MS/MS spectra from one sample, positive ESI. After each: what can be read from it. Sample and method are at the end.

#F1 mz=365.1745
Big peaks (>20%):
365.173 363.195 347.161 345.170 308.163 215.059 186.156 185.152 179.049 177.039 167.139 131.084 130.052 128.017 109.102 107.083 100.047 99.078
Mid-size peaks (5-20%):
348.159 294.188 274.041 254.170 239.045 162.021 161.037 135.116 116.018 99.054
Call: Losses from the precursor: HF to 345.170. It comes off at 187 s.

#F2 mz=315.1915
Big peaks (>20%):
315.192 [C15H27N2O5+ (precursor)] 169.119 130.050 [C5H8NO3+ loss of C10H19NO2] 129.065 [C5H9N2O2+ loss of C10H18O3] 107.049 [C7H7O+]
Mid-size peaks (5-20%):
313.144 298.215 297.179 [C15H25N2O4+ loss of H2O] 283.786 280.157 [C15H22NO4+ loss of H2O + NH3] 277.192 205.130 175.118 168.141 162.020 156.145 156.063 144.108 139.110 [C9H15O+ loss of C6H12N2O4] 134.074 133.069 133.050 [C5H9O4+ loss of C10H18N2O] 130.103 121.046 109.099 101.070 [C4H9N2O+] 84.036 83.085 [C6H11+]
Call: Likely formula C15H26N2O5 ([M+H]+, ion C15H27N2O5+). A better scan would help confirm this. (p = 0.71). It comes off at 193 s.

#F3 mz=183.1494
Big peaks (>20%):
183.148 [C10H19N2O+ (precursor)] 156.138 [C9H18NO+ loss of HCN]
Mid-size peaks (5-20%):
160.969 157.143 141.962 141.064 103.019 101.077 100.075 [C5H10NO+ loss of C5H9N] 95.087 [C7H11+ loss of C3H8N2O]
Small peaks (<5%):
178.982 177.981 175.084 167.142 160.079 159.972 159.948 159.057 156.083 155.896 155.161 139.070 105.069 [C8H9+ loss of C2H10N2O] 97.969 88.931 85.068
Call: Likely formula C10H18N2O ([M+H]+, ion C10H19N2O+). A better scan would help confirm this. (p = 0.89). It comes off at 193 s.

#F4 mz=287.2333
Big peaks (>20%):
184.170 [C11H22NO+ loss of C4H9NO2]
Mid-size peaks (5-20%):
287.233 [C15H31N2O3+ (precursor)] 185.173
Call: Likely carboxymethyl-dimethyl-[3-(octanoylamino)propyl]azanium, CCCCCCCC(=O)NCCC[N+](C)(C)CC(=O)[O-] (C15H30N2O3, [M+H]+). (p = 0.82). It comes off at 195 s.
Candidates for C15H30N2O3 [M+H]+, with the chance of each: carboxymethyl-dimethyl-[3-(octanoylamino)propyl]azanium, CCCCCCCC(=O)NCCC[N+](C)(C)CC(=O)[O-], p=82%; not listed, p=18%

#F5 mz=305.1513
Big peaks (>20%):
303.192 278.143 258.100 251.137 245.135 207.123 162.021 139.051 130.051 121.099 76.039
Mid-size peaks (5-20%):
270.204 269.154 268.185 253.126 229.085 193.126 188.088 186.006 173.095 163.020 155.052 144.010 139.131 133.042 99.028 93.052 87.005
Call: Losses from the precursor: HCN to 278.143. By mass alone: 76.039 C2H6NO2+. It comes off at 195 s.

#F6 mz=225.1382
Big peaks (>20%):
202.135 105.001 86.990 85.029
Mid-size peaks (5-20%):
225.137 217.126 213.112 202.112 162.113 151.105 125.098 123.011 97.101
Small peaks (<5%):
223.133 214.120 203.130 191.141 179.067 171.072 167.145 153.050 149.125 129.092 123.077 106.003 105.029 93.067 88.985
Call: By mass alone: 97.101 C7H13+. It comes off at 196 s.

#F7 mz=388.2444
Big peaks (>20%):
371.217 [C18H31N2O6+ loss of NH3] 257.150 [C12H21N2O4+ loss of C6H13NO2] 239.138 [C12H19N2O3+ loss of C6H15NO3] 171.077 [C7H11N2O3+] 128.107 [C7H14NO+] 111.081 [C7H11O+]
Mid-size peaks (5-20%):
372.216 [C17H30N3O6+ loss of CH4] 370.233 [C18H32N3O5+ loss of H2O] 353.207 [C18H29N2O5+ loss of H2O + NH3] 344.152 328.254 272.113 [C12H18NO6+ loss of C6H16N2] 270.129 261.143 [C11H21N2O5+ loss of C7H13NO] 258.152 242.153 241.115 240.138 220.088 211.141 205.126 197.128 [C10H17N2O2+ loss of C8H17NO4] 194.117 [C11H16NO2+ loss of C7H18N2O4] 143.084 [C11H11+] 130.051 [C5H8NO3+] 120.084 101.090 101.071 [C4H9N2O+]
Call: Best ion formula, uncertain: C18H34N3O6+. (p = 0.84). It comes off at 198 s.

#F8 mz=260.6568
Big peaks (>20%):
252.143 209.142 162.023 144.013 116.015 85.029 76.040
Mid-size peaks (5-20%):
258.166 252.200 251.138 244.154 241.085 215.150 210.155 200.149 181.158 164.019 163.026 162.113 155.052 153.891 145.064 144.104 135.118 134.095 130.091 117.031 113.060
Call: No confident match or formula. It comes off at 206 s.

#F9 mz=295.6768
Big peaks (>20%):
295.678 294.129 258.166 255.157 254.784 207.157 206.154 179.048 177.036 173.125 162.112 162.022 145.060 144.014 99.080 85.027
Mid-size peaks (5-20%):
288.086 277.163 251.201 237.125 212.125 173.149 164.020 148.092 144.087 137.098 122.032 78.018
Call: Not annotated. It comes off at 206 s.

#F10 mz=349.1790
Big peaks (>20%):
349.181 [C15H29N2O5S+ (precursor)] 332.152 [C15H26NO5S+ loss of NH3] 331.197 314.123 313.154 293.772 284.081 282.097 267.122 266.101 256.164 250.125 [C14H20NOS+ loss of CH9NO4] 246.150 228.137 219.134 [C9H19N2O4+ loss of C6H10OS] 218.160 [C11H24NOS+ loss of C4H5NO4] 215.056 198.081 [C6H16NO4S+ loss of C9H13NO] 184.115 [C10H18NS+ loss of C5H11NO5] 162.022 [C5H8NO3S+ loss of C10H21NO2] 153.126 [C10H17O+ loss of C5H12N2O4S] 152.034 [C7H6NO3+ loss of C8H23NO2S] 142.114 139.054 135.083 [C6H15OS+] 130.057 107.085 [C8H11+] 97.064 [C6H9O+]
Call: Best ion formula, uncertain: C15H29N2O5S+. A better scan would help confirm this. (p = 0.71). It comes off at 208 s.

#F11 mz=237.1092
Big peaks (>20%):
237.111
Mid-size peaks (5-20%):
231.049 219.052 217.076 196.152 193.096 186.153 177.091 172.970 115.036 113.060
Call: Best ion formula, uncertain: C11H18NaO4+. This ion alone may not settle the call. It comes off at 211 s.

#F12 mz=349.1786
Big peaks (>20%):
349.177 332.152 [C15H26NO5S+ loss of NH3] 256.133 164.024 162.022 [C5H8NO3S+ loss of C10H21NO2] 153.127 [C10H17O+ loss of C5H12N2O4S]
Mid-size peaks (5-20%):
334.151 333.162 331.173 321.656 314.143 [C15H24NO4S+ loss of H2O + NH3] 311.744 307.172 [C13H27N2O4S+ loss of C2H2O] 300.215 285.042 256.108 247.154 [C12H23O5+ loss of C3H6N2S] 247.124 246.195 246.151 239.862 225.044 185.021 163.024 154.129 144.014 116.016 [C4H6NOS+] 111.079 [C7H11O+]
Call: Best ion formula, uncertain: C15H29N2O5S+. A better scan would help confirm this. (p = 0.77). It comes off at 213 s.

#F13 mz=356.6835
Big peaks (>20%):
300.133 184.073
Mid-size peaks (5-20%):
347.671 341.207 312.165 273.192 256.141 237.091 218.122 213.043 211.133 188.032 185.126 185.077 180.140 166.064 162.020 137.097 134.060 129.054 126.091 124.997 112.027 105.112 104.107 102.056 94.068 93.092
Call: By mass alone: 104.107 C5H14NO+, 102.056 C4H8NO2+. Commonly read as 104.107 (choline), though other structures fit. It comes off at 213 s.

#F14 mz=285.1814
Big peaks (>20%):
285.181 [C14H25N2O4+ (precursor)] 157.097 [C7H13N2O2+ loss of C7H12O2] 130.051 [C5H8NO3+ loss of C9H17NO] 129.068 [C5H9N2O2+ loss of C9H16O2]
Mid-size peaks (5-20%):
268.158 [C14H22NO4+ loss of NH3] 268.071 267.174 261.152 240.155 187.080 180.106 175.110 [C12H15O+ loss of C2H10N2O3] 166.057 162.974 157.148 156.143 148.060 [C5H10NO4+ loss of C9H15N] 147.079 [C10H11O+ loss of C4H14N2O3] 144.013 139.110 [C9H15O+ loss of C5H10N2O3] 121.099 [C4H13N2O2+ loss of C10H12O2] 112.082 111.118 [C8H15+ loss of C6H10N2O4] 111.081 [C7H11O+ loss of C7H14N2O3] 101.069 97.102 [C7H13+ loss of C7H12N2O4] 93.069 [C7H9+ loss of C7H16N2O4] 84.044 [C4H6NO+]
Call: Likely formula C14H24N2O4 ([M+H]+, ion C14H25N2O4+). Likely class: Carboxylic acids and derivatives. (p = 0.82). It comes off at 214 s.

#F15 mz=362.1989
Big peaks (>20%):
362.199 [C17H32NO5S+ (precursor)] 241.180 [C14H25O3+ loss of C3H7NO2S] 223.169 [C14H23O2+ loss of C3H9NO3S] 205.156
Mid-size peaks (5-20%):
360.214 342.267 329.179 326.180 [C17H28NO3S+ loss of 2 H2O] 242.183 224.173 221.043 203.036 [C8H11O4S+ loss of C9H21NO] 200.146 [C11H22NS+ loss of C6H10O5] 189.168 [C11H25S+ loss of C6H7NO5] 181.156 180.074 163.151 162.021 [C5H8NO3S+] 149.098 [C7H17OS+] 145.101 [C11H13+] 135.074 111.140 99.081 [C6H11O+] 95.084 [C7H11+]
Small peaks (<5%):
317.111 316.199 189.073 [C12H13S+ loss of C5H19NO5] 122.023 [C6H4NO2+]
Call: Best ion formula, uncertain: C17H32NO5S+. (p = 0.58). It comes off at 216 s.

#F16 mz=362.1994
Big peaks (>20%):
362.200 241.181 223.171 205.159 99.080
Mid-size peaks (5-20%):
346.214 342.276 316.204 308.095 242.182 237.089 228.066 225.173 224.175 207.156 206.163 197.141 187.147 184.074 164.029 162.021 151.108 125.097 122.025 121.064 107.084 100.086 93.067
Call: Ranked ion formulas (unconfirmed): C17H32NO5S+ (score 0.18, explains 77%). It comes off at 217 s.

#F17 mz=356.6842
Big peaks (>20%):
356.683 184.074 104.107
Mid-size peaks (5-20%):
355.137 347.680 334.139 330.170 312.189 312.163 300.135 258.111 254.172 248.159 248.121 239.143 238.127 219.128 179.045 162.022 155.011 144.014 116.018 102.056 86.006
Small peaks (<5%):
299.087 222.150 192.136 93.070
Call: By mass alone: 104.107 C5H14NO+, 102.056 C4H8NO2+. Commonly read as 104.107 (choline), though other structures fit. It comes off at 217 s.

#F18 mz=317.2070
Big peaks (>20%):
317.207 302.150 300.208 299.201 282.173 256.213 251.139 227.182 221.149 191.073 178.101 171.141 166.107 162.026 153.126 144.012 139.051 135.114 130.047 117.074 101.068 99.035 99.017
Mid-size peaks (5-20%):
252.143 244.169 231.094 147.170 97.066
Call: Composition C15H29N2O5+; not identified further. A better scan would help confirm this. It comes off at 217 s.

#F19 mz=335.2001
Big peaks (>20%):
335.201 [C15H31N2O4S+ (precursor)] 318.175 [C15H28NO4S+ loss of NH3] 162.023 [C5H8NO3S+ loss of C10H23NO] 116.017 [C4H6NOS+]
Mid-size peaks (5-20%):
319.177 215.148 [C12H23OS+ loss of C3H8N2O3] 163.027 144.011 [C5H6NO2S+ loss of C10H25NO2] 97.101 [C7H13+]
Small peaks (<5%):
333.247 288.141 272.078 223.172 216.154 179.050 171.114 164.020 157.160 117.040 99.021 95.089 88.023 85.027 83.085
Call: Best ion formula, uncertain: C15H31N2O4S+. (p = 0.53). It comes off at 218 s.

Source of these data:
Sample origin: Homo sapiens
Mass spectrometer: maXis
Study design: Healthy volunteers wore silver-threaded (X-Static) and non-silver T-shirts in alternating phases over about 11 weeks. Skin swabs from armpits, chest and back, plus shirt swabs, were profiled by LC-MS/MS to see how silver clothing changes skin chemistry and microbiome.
Time: Week 7
Clinical group: healthy
Method: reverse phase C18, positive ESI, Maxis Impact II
Material: skin swab, armpit
Project: Lululemon clothes study
Tags: clothes, beauty
